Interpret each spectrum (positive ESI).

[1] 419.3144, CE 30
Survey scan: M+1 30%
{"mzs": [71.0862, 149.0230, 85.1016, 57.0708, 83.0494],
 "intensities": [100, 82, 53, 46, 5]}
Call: Fragments with one fitting formula: 85.1016 C6H13+, 71.0862 C5H11+. RT 848 s.

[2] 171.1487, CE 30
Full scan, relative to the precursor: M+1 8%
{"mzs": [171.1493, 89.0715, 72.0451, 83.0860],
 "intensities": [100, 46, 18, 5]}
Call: [M+H]+ of C9H18N2O; best candidate, uncertain: 3-Cyclohexyl-1,1-dimethylurea, CN(C)C(=O)NC1CCCCC1. RT 846 s.
Annotated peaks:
  m/z 171.1493 C9H19N2O+ precursor
  m/z 89.0715 C3H9N2O+
  m/z 83.0860 C6H11+
  m/z 72.0451 C3H6NO+
Structure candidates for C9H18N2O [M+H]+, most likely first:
  0.66 3-Cyclohexyl-1,1-dimethylurea, CN(C)C(=O)NC1CCCCC1
  0.34 none of these

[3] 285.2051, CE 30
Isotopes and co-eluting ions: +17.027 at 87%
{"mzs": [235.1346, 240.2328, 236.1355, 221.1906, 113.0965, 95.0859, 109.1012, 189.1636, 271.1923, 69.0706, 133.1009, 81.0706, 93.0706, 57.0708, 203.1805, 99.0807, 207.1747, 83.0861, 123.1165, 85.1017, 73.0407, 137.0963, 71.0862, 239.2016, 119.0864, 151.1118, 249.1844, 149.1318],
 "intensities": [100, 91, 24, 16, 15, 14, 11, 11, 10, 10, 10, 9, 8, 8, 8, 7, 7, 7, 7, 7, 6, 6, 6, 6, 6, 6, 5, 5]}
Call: Likely formula C16H28O4 ([M+H]+, ion C16H29O4+). Much of the strong signal is not assigned to this ion. RT 842 s.

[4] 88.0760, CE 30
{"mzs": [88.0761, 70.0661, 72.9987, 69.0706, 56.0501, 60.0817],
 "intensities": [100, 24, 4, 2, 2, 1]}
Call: Composition C4H10NO+; not identified further. RT 846 s.
Annotated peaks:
  m/z 88.0761 C4H10NO+ precursor
  m/z 70.0661 C4H8N+
  m/z 60.0817 C3H10N+
  m/z 56.0501 C3H6N+
Structure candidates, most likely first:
  0.28 Diethanolamine, OCCNCCO as [M+H-H2O]+
  0.05 1,2-dimethylaziridin-2-ol, CN1CC1(C)O as [M+H]+
  0.04 2-(1-Aziridinyl)ethanol, OCCN1CC1 as [M+H]+
  0.63 none of these

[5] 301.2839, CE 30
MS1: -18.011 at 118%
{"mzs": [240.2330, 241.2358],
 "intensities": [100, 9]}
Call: Likely lauramidopropyl dimethylamine oxide, CCCCCCCCCCCC(=O)NCCC[N+](C)(C)[O-] or a close isomer (C17H36N2O2, [M+H]+). RT 843 s.
Annotated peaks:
  m/z 240.2330 C15H30NO+
Structure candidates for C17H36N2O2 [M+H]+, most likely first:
  0.75 lauramidopropyl dimethylamine oxide, CCCCCCCCCCCC(=O)NCCC[N+](C)(C)[O-]
  0.25 none of these

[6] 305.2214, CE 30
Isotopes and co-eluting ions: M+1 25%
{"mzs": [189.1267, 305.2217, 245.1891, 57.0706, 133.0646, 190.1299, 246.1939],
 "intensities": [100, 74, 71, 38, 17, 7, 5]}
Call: Tentative composition C18H29N2O2+. Another ion of the same compound would help confirm this. RT 846 s.

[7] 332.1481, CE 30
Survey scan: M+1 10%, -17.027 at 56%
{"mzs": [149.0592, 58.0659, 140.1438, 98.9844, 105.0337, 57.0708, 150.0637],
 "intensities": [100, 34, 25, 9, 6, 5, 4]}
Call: Tentative composition C18H22NO5+. RT 844 s.

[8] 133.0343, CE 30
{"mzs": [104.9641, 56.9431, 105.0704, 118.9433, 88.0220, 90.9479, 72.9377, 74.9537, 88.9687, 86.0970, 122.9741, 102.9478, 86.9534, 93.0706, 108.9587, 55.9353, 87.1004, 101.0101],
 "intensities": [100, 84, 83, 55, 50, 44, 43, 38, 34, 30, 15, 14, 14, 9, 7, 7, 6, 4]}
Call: Likely inorganic or metal-containing ion. RT 840 s.

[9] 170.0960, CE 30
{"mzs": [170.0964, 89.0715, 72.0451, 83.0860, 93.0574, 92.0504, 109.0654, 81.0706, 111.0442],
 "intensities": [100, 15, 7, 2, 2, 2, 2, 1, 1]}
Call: Composition C12H12N+; not identified further. RT 846 s.

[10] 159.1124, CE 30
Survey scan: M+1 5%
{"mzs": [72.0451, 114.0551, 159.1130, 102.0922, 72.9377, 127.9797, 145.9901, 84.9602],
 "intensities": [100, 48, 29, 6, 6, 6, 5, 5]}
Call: [M+H]+ of C7H14N2O2; best candidate, uncertain: N,N-dimethylmorpholine-4-carboxamide, CN(C)C(=O)N1CCOCC1. RT 847 s.
Annotated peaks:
  m/z 159.1130 C7H15N2O2+ precursor
  m/z 114.0551 C5H8NO2+
  m/z 102.0922 C5H12NO+
  m/z 72.0451 C3H6NO+
Structure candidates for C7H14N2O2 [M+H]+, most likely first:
  0.55 N,N-dimethylmorpholine-4-carboxamide, CN(C)C(=O)N1CCOCC1
  0.45 none of these

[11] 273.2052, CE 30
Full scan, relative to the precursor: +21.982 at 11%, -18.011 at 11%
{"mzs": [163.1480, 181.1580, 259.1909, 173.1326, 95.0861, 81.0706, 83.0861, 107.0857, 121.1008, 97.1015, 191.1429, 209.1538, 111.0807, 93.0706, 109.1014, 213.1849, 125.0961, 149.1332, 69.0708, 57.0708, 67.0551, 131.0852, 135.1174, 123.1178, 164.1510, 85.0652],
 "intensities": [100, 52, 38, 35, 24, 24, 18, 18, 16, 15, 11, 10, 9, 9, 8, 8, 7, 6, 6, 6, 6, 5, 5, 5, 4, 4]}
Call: Likely formula C15H28O4 ([M+H]+, ion C15H29O4+). RT 848 s.
Annotated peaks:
  m/z 259.1909 C14H27O4+
  m/z 213.1849 C13H25O2+
  m/z 209.1538 C13H21O2+
  m/z 191.1429 C13H19O+
  m/z 173.1326 C13H17+
  m/z 163.1480 C12H19+
  m/z 149.1332 C11H17+
  m/z 135.1174 C10H15+
  m/z 131.0852 C10H11+
  m/z 125.0961 C8H13O+
  m/z 123.1178 C9H15+
  m/z 121.1008 C9H13+
  m/z 111.0807 C7H11O+
  m/z 109.1014 C8H13+
  m/z 107.0857 C8H11+
  m/z 97.1015 C7H13+
  m/z 95.0861 C7H11+
  m/z 93.0706 C7H9+
  m/z 85.0652 C5H9O+
  m/z 83.0861 C6H11+
  m/z 81.0706 C6H9+
  m/z 69.0708 C5H9+
  m/z 67.0551 C5H7+
  m/z 57.0708 C4H9+
Structure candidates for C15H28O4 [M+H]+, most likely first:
  0.15 Dimethyl brassylate, COC(=O)CCCCCCCCCCCC(=O)OC
  0.85 none of these

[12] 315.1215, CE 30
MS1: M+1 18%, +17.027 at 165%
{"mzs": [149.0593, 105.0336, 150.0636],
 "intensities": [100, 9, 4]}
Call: Likely Diethylene glycol dibenzoate, O=C(OCCOCCOC(=O)c1ccccc1)c1ccccc1 (C18H18O5, [M+H]+). RT 845 s.
Annotated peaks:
  m/z 149.0593 C9H9O2+ (*CCOC(=O)c1ccccc1)
  m/z 105.0336 C7H5O+ benzoyl
Structure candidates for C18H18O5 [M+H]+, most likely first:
  0.83 Diethylene glycol dibenzoate, O=C(OCCOCCOC(=O)c1ccccc1)c1ccccc1
  0.17 none of these

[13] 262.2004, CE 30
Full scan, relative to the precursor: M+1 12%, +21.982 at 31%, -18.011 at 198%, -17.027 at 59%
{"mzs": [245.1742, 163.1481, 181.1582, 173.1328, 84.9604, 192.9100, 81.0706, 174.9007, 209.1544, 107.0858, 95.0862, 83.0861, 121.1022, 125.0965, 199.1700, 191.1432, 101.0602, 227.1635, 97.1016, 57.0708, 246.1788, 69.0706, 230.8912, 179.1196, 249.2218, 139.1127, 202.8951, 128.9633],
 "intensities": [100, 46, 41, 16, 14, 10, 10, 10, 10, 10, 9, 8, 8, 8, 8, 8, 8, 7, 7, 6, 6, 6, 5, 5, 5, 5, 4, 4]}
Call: Composition C13H28NO4+; not identified further. RT 847 s.

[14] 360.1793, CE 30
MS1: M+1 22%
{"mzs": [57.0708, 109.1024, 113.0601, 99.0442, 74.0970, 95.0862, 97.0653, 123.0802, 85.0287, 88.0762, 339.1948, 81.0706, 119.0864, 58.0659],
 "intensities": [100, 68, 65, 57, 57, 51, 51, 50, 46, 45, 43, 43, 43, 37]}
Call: Tentative composition C20H26NO5+. A better scan would help confirm this. RT 845 s.
Annotated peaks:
  m/z 123.0802 C8H11O+
  m/z 119.0864 C9H11+
  m/z 113.0601 C6H9O2+
  m/z 109.1024 C8H13+
  m/z 99.0442 C5H7O2+
  m/z 97.0653 C6H9O+
  m/z 95.0862 C7H11+
  m/z 88.0762 C4H10NO+
  m/z 85.0287 C4H5O2+
  m/z 81.0706 C6H9+
  m/z 74.0970 C4H12N+
  m/z 58.0659 C3H8N+
  m/z 57.0708 C4H9+

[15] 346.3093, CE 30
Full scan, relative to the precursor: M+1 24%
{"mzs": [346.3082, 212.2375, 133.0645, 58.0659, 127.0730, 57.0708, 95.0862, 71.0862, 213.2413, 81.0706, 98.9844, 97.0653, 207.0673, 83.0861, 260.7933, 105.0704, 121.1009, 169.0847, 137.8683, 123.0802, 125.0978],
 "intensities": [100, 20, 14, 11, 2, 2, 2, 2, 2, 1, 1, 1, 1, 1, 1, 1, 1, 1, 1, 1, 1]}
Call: Fragments with one fitting formula: 97.0653 C6H9O+, 95.0862 C7H11+, 81.0706 C6H9+, 71.0862 C5H11+. RT 847 s.

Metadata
Source: Homo sapiens
Mass spectrometer: Agilent 6545 QTOF
Genotype: KDM2B knockdown (shKDM2B)
Material: breast cancer cells
Strain: MDA-MB-231
Extract: 80% methanol
Sample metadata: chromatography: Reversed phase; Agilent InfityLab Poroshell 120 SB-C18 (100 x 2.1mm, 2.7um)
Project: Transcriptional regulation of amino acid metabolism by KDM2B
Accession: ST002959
